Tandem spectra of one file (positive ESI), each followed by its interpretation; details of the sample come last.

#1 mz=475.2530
strong (>30%): 86.097 110.071 [C5H8N3+] 120.080 [C8H10N+] 173.129 [C8H17N2O2+] 235.106
medium (5-30%): 187.107 [C8H15N2O3+] 195.086 [C7H15O6+] 201.123 [C9H17N2O3+] 215.103 [C9H15N2O4+] 263.101
-> Tentative composition C24H35N4O6+. This ion alone may not settle the call. tR 3.5 min.

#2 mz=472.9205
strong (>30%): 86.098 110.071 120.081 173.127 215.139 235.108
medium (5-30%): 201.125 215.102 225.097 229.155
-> Low-mass fragments fit 120.081 C8H10N+, 110.071 C5H8N3+. tR 3.5 min.

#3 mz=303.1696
strong (>30%): 180.101 [C10H14NO2+]
medium (5-30%): 120.080 [C8H10N+] 121.087 [C5H13O3+] 124.074 136.110 138.092 [C8H12NO+] 181.104 245.069
weak (<5%): 96.080 [C6H10N+] 229.088
-> Composition C17H23N2O3+; not identified further. A better scan would help confirm this. tR 3.5 min.

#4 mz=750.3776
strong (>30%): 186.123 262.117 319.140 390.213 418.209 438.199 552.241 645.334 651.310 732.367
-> Mass differences fit H2O to 732.367. tR 3.5 min.

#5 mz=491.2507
strong (>30%): 229.154 [C11H21N2O3+] 235.107 [C12H15N2O3+]
medium (5-30%): 70.066 120.081 [C8H10N+] 130.063 175.086 [C10H11N2O+] 230.158 236.109
weak (<5%): 183.149 [C10H19N2O+] 190.085
-> Tentative composition C24H35N4O7+. tR 3.6 min.

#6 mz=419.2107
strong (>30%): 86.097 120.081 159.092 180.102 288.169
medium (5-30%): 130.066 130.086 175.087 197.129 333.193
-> Low-mass fragments fit 159.092 C10H11N2+, 130.086 C6H12NO2+, 120.081 C8H10N+. tR 3.6 min.

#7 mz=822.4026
strong (>30%): 169.097 [C8H13N2O2+] 268.165 [C13H22N3O3+] 279.133 [C14H19N2O4+] 427.197 445.208 [C22H29N4O6+] 544.276 545.279
medium (5-30%): 240.170 [C12H22N3O2+] 277.117 [C14H17N2O4+] 516.281
-> Ion C41H56N7O11+, likely [M+H]+ of C41H55N7O11; structure open. Class: Carboxylic acids and derivatives. tR 3.7 min.

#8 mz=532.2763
strong (>30%): 159.091 [C10H11N2+] 301.155 [C17H21N2O3+]
medium (5-30%): 130.065 [C9H8N+] 132.081 [C9H10N+] 144.079 160.093 229.155 [C11H21N2O3+] 274.118 [C14H16N3O3+] 302.114 [C15H16N3O4+] 318.181 [C17H24N3O3+]
-> Ion C26H38N5O7+, likely [M+H]+ of C26H37N5O7; structure open. Class: Polypeptides. tR 3.7 min.
Chance of each structure for C26H37N5O7 [M+H]+: CCC(C)C(NC(=O)C(Cc1c[nH]c2ccccc12)NC(=O)C(CC(=O)O)NC(=O)C(N)C(C)C)C(=O)O (in silico) (8%); CC(C)CC(NC(=O)C(Cc1c[nH]c2ccccc12)NC(=O)C(CC(=O)O)NC(=O)C(N)C(C)C)C(=O)O (in silico) (4%); other (88%)

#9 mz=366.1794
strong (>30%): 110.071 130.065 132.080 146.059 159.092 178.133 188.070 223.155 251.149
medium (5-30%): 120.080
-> Low-mass fragments fit 159.092 C10H11N2+, 132.080 C9H10N+, 130.065 C9H8N+, 120.080 C8H10N+, 110.071 C5H8N3+. tR 3.7 min.

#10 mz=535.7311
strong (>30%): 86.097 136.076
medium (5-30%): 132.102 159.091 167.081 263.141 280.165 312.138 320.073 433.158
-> Low-mass fragments fit 167.081 C8H11N2O2+, 136.076 C8H10NO+, 132.102 C6H14NO2+. tR 3.8 min.

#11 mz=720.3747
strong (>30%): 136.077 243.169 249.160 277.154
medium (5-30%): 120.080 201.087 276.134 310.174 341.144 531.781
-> No annotation. tR 3.8 min.

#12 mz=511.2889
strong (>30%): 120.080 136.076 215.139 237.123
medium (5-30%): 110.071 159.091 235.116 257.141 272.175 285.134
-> Low-mass fragments fit 159.091 C10H11N2+, 136.076 C8H10NO+, 120.080 C8H10N+, 110.071 C5H8N3+. tR 3.8 min.

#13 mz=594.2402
strong (>30%): 335.237 [C24H31O+] 460.251 478.262 [C22H40NO10+]
medium (5-30%): 126.022 [C2H8NO3S+] 208.063 [C7H14NO4S+] 227.142 [C16H19O+] 336.239 353.247 [C24H33O2+] 461.254 479.267
-> Ion C26H44NO10S2+, likely [M+H]+ of C26H43NO10S2; structure open. Class: Steroids and steroid derivatives. tR 3.8 min.
Chance of each structure for C26H43NO10S2 [M+H]+: CC(CCC(=O)NCCS(=O)(=O)O)C1CCC2C3C(=O)CC4CC(OS(=O)(=O)O)CCC4(C)C3CC(O)C12C (in silico) (4%); CC(CCC(=O)NCCS(=O)(=O)O)C1CCC2C3C(OS(=O)(=O)O)CC4CC(=O)CCC4(C)C3CC(O)C12C (in silico) (3%); CC(CCC(=O)NCCS(=O)(=O)O)C1CCC2C3C(O)CC4CC(=O)CCC4(C)C3CC(OS(=O)(=O)O)C12C (in silico) (3%); other (90%)

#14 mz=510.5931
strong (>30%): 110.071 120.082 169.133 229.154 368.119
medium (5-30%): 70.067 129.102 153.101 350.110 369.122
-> Low-mass fragments fit 129.102 C6H13N2O+, 110.071 C5H8N3+. tR 3.8 min.

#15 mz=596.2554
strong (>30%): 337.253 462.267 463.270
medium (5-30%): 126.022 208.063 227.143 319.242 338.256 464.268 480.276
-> Composition C26H46NO10S2+; not identified further. tR 3.9 min.

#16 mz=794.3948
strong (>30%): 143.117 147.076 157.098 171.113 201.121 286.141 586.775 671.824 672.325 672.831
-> Low-mass fragments fit 147.076 C5H11N2O3+. tR 3.9 min.

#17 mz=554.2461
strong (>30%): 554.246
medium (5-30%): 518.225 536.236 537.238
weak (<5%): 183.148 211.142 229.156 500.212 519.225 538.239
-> Mass differences fit H2O to 536.236, 2 H2O to 518.225. tR 4.0 min.

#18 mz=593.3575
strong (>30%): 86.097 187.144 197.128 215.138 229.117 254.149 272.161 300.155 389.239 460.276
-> Low-mass fragments fit 86.097 C5H12N+. tR 4.0 min.

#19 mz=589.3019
strong (>30%): 343.165 [C19H23N2O4+] 344.169
medium (5-30%): 464.217 [C26H30N3O5+] 466.234 [C26H32N3O5+] 467.238 589.305 [C33H41N4O6+ precursor]
weak (<5%): 345.174 465.227 [C28H33O6+] 468.243 587.293
-> Tentatively C=CC1=C(C)C(CC2=NC(=Cc3[nH]c(CC4NC(=O)C(C)=C4CC)c(C)c3CCC(=O)O)C(CCC(=O)O)=C2C)NC1=O (C33H40N4O6, [M+H]+). Class: Tetrapyrroles and derivatives. tR 4.1 min.
Chance of each structure for C33H40N4O6 [M+H]+: C=CC1=C(C)C(CC2=NC(=Cc3[nH]c(CC4NC(=O)C(C)=C4CC)c(C)c3CCC(=O)O)C(CCC(=O)O)=C2C)NC1=O (54%); other (46%)

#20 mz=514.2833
strong (>30%): 126.022 [C2H8NO3S+] 335.236 [C24H31O+] 336.239 353.247 [C24H33O2+] 460.252 [C26H38NO4S+ (3 H2O lost)] 478.261 [C26H40NO5S+ (2 H2O lost)]
medium (5-30%): 208.064 [C7H14NO4S+ (*C(C)CCC(=O)NCCS(=O)(=O)O)] 227.142 253.161 [C15H25OS+] 317.227 [C24H29+]
-> Likely 7-oxo-taurodeoxycholate, CC(CCC(=O)NCCS(=O)(=O)O)C1CCC2C3C(=O)CC4CC(O)CCC4(C)C3CC(O)C12C (C26H43NO7S, [M+H]+). Class: Steroids and steroid derivatives. tR 4.1 min.
Chance of each structure for C26H43NO7S [M+H]+: 7-oxo-taurodeoxycholate, CC(CCC(=O)NCCS(=O)(=O)O)C1CCC2C3C(=O)CC4CC(O)CCC4(C)C3CC(O)C12C (70%); other (30%)

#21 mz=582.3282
strong (>30%): 86.098 120.081 [C8H10N+] 177.102 [C10H13N2O+] 205.097 [C11H13N2O2+] 318.181 [C17H24N3O3+] 556.262
medium (5-30%): 185.164 [C10H21N2O+] 229.152 265.156 [C17H19N3+•] 538.247
-> Ion C31H44N5O6+, likely [M+H]+ of C31H43N5O6; structure open. A better scan would help confirm this. tR 4.2 min.
Chance of each structure for C31H43N5O6 [M+H]+: CCC(C)C(NC(=O)C(Cc1ccccc1)NC(=O)CN)C(=O)NC(C(=O)NC(Cc1ccccc1)C(=O)O)C(C)C (in silico) (16%); other (84%)

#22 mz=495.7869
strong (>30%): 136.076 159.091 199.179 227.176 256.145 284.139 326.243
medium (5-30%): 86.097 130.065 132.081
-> Low-mass fragments fit 159.091 C10H11N2+, 136.076 C8H10NO+, 132.081 C9H10N+, 130.065 C9H8N+. tR 4.3 min.

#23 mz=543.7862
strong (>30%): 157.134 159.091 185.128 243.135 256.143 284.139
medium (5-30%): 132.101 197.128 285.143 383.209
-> Low-mass fragments fit 159.091 C10H11N2+. tR 4.3 min.

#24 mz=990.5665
strong (>30%): 326.243 [C17H32N3O3+] 403.197 425.312 566.261
medium (5-30%): 227.175 [C12H23N2O2+] 284.140 404.202 588.375 589.377 990.564 [C51H76N9O11+ precursor]
-> Tentative composition C51H76N9O11+. tR 4.3 min.

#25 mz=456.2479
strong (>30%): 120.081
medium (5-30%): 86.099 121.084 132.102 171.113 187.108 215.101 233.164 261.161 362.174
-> Low-mass fragments fit 132.102 C6H14NO2+, 120.081 C8H10N+. tR 4.5 min.

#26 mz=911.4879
strong (>30%): 120.081 [C8H10N+] 215.103 362.170 [C18H24N3O5+] 633.323 [C30H45N6O9+]
medium (5-30%): 419.234 475.255 532.277 [C26H38N5O7+] 615.317 762.385 911.487 [C45H67N8O12+ precursor]
-> Ion C45H67N8O12+, likely [M+H]+ of C45H66N8O12; structure open. tR 4.5 min.

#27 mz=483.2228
strong (>30%): 151.075 [C9H11O2+]
medium (5-30%): 152.080 191.107 [C12H15O2+] 217.082 271.169 [C18H23O2+] 289.178 319.245 337.251 355.262 429.300
-> Ion C24H35O10+, likely [M+H]+ of C24H34O10; structure open. tR 4.6 min.

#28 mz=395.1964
strong (>30%): 271.120 [C16H17NO3+•] 272.126
medium (5-30%): 124.075 [C7H10NO+] 198.092 212.105 [C11H16O4+•] 226.123 [C15H16NO+] 254.116 270.115 273.131 395.193 [C23H27N2O4+ precursor]
-> Ion C23H27N2O4+, likely [M+H]+ of C23H26N2O4; structure open. A better scan would help confirm this. tR 4.6 min.

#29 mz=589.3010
strong (>30%): 464.217 [C26H30N3O5+] 465.224 [C26H31N3O5+•] 466.232 [C26H32N3O5+]
medium (5-30%): 346.194 348.206 [C22H26N3O+] 392.195 [C23H26N3O3+] 406.212 [C24H28N3O3+] 421.236 [C27H33O4+] 467.228 589.301 [C33H41N4O6+ precursor]
-> Ion C33H41N4O6+, likely [M+H]+ of C33H40N4O6; structure open. Class: Tetrapyrroles and derivatives. tR 4.6 min.
Chance of each structure for C33H40N4O6 [M+H]+: CC=C1C(=CC2=NC(=Cc3[nH]c(CC4NC(=O)C(CC)=C4C)c(C)c3CCC(=O)O)C(CCC(=O)O)=C2C)NC(=O)C1C (in silico) (13%); other (87%)

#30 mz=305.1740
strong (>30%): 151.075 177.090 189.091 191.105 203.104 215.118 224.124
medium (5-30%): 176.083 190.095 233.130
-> Composition C18H25O4+; not identified further. A better scan would help confirm this. tR 4.8 min.

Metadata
Organism: Mus musculus
Instrument: impact
Method: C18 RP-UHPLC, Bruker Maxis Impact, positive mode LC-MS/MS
Keywords: GNPS, Metabolomics, mus musculus
MassIVE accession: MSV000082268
